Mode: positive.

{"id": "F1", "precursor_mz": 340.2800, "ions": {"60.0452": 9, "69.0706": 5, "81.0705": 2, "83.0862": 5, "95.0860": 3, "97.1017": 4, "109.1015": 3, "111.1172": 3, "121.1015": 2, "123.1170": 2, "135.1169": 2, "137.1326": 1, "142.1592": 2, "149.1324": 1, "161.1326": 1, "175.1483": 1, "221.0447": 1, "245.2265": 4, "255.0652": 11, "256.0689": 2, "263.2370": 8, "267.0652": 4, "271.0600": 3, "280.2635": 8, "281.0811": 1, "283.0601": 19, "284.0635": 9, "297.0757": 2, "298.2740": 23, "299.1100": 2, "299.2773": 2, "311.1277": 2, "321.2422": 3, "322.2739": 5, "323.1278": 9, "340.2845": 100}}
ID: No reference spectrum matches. No formula scored well. Low-mass fragments fit 149.1324 C11H17+, 142.1592 C9H20N+, 137.1326 C10H17+, 135.1169 C10H15+, 123.1170 C9H15+, 121.1015 C9H13+, 111.1172 C8H15+, 109.1015 C8H13+, 97.1017 C7H13+, 95.0860 C7H11+, 83.0862 C6H11+, 81.0705 C6H9+, 69.0706 C5H9+, 60.0452 C2H6NO+. tR 53.2 min.

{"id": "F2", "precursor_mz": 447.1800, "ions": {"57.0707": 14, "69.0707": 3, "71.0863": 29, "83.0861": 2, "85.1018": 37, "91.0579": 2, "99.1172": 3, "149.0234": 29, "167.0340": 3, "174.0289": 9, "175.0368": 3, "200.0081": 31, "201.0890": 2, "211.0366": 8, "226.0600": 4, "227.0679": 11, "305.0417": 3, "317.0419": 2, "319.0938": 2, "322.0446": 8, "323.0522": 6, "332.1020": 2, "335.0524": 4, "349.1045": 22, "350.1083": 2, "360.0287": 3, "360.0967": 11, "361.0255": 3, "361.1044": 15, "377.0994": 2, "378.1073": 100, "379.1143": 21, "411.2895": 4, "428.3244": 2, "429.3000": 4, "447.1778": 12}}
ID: [M+Na]+ of C25H28O6; a weak lead is arugosin A (hydroxy-aldehyde form), CC(C)=CCOc1c(C)cc(O)c(C(=O)c2c(O)ccc(CC=C(C)C)c2O)c1C=O or something close to it. tR 53.2 min.
Peak formulas, by exact mass: 57.0707 C4H9+; 71.0863 C5H11+; 85.1018 C6H13+; 149.0234 C8H5O3+; 200.0081 C9H5NaO4+•; 211.0366 C11H8NaO3+; 227.0679 C12H12NaO3+; 323.0522 C16H12NaO6+; 349.1045 C19H18NaO5+ (loss of C6H10O); 360.0967 C20H17NaO5+•; 361.1044 C20H18NaO5+ (loss of C5H10O); 378.1073 C20H19NaO6+•; 447.1778 precursor
Ranked candidates for C25H28O6 [M+Na]+: arugosin A (hydroxy-aldehyde form), CC(C)=CCOc1c(C)cc(O)c(C(=O)c2c(O)ccc(CC=C(C)C)c2O)c1C=O 41%; arugosin A (lactol form), CC(C)=CCOc1c(C)cc(O)c2c1C(O)Oc1ccc(CC=C(C)C)c(O)c1C2=O 3%; arugosin B, CC(C)=CCOc1c(C)cc(O)c2c1C(O)Oc1c(CC=C(C)C)ccc(O)c1C2=O 3%; Varioxiranol I, CC(C)=CCOc1c(C)cc(O)c2c1C(O)c1c(O)ccc(CC=C(C)C)c1OC2=O 3%; none of these 50%

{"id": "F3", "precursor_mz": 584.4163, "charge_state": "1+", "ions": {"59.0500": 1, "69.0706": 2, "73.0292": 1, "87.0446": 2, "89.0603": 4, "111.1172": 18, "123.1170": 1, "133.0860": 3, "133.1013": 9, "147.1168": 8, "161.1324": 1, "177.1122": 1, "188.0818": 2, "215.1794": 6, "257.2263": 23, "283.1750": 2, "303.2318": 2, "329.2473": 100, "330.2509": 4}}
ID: Tentative composition C32H58NO8+. Much of the strong signal is not assigned to this ion. tR 53.3 min.

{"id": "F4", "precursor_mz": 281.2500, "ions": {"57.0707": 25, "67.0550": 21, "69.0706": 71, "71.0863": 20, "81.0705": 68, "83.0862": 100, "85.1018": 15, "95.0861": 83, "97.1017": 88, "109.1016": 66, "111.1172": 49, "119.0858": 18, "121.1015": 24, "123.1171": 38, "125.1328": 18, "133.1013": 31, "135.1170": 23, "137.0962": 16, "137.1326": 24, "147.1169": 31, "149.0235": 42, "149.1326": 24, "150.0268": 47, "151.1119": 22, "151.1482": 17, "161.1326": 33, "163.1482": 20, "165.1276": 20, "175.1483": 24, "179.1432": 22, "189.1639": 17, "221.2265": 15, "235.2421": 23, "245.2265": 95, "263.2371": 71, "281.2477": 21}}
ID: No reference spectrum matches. No formula scored well. Low-mass fragments fit 97.1017 C7H13+, 95.0861 C7H11+, 85.1018 C6H13+, 83.0862 C6H11+, 81.0705 C6H9+, 71.0863 C5H11+, 69.0706 C5H9+, 67.0550 C5H7+, 57.0707 C4H9+. tR 53.3 min.

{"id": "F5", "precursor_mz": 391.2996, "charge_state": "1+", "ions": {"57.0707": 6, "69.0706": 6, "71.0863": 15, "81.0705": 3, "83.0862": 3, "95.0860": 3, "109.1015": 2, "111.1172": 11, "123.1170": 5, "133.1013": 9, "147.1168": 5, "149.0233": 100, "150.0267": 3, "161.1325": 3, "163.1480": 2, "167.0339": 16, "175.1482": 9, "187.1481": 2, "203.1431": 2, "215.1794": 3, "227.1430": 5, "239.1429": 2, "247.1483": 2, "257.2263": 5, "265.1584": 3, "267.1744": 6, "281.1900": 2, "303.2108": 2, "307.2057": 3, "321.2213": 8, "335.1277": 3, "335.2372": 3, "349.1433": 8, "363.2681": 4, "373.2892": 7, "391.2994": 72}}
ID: Tentative composition C28H39O+. Another ion of the same compound would help confirm this. Much of the strong signal is not assigned to this ion. tR 53.4 min.

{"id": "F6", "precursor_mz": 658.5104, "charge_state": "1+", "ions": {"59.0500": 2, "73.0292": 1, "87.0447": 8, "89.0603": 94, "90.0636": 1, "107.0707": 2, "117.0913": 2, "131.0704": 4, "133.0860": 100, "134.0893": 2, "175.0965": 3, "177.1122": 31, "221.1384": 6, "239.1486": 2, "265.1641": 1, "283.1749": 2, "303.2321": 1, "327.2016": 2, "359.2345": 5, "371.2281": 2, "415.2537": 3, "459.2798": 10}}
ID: Ion C33H72NO11+, likely [M+NH4]+ of C33H68O11; structure open. tR 53.4 min.
Peak formulas, by exact mass: 87.0447 C4H7O2+; 89.0603 C4H9O2+; 131.0704 C6H11O3+; 133.0860 C6H13O3+; 177.1122 C8H17O4+; 221.1384 C10H21O5+; 459.2798 C20H43O11+
Ranked candidates for C33H68O11 [M+NH4]+: C13-Alcohol-10-ethoxylate, CCCCCCCCCCCCCOCCOCCOCCOCCOCCOCCOCCOCCOCCOCCO 23%; CCCCCCCCCCCC(C)OCCOCCOCCOCCOCCOCCOCCOCCOCCOCCO 20%; CC(C)CCCCCCCCCCOCCOCCOCCOCCOCCOCCOCCOCCOCCOCCO 5%; none of these 52%

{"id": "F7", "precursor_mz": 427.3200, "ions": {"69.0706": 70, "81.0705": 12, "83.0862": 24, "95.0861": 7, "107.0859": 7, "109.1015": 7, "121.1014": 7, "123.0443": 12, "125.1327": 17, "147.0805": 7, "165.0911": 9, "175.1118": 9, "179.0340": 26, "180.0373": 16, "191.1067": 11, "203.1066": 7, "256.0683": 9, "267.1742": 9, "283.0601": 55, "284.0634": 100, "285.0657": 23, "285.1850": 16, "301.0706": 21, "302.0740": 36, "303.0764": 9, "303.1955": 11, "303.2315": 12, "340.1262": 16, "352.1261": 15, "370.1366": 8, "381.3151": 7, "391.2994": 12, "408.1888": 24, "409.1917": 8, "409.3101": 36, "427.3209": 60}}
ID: Composition C28H43O3+; not identified further. This scan alone may not settle the call. Much of the strong signal is not assigned to this ion. tR 53.4 min.

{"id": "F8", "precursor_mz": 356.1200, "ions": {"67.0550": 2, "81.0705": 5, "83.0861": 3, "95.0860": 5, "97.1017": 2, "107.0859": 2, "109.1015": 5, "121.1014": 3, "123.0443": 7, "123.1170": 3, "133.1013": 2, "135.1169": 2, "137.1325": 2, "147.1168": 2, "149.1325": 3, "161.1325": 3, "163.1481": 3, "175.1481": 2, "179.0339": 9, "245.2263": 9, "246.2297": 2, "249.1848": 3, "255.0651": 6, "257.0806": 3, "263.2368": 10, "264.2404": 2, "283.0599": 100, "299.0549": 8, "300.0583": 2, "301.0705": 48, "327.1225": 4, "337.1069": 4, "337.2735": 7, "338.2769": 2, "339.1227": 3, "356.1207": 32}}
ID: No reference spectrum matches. No formula scored well. Low-mass fragments fit 95.0860 C7H11+, 81.0705 C6H9+. tR 53.4 min.

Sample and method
Organism: Aspergillus nidulans
Instrument: Q Exactive
Preparation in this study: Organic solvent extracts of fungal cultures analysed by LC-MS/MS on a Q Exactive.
Genotype: wild type
Strain: FGSC A4
Extract: organic solvent extract
Title: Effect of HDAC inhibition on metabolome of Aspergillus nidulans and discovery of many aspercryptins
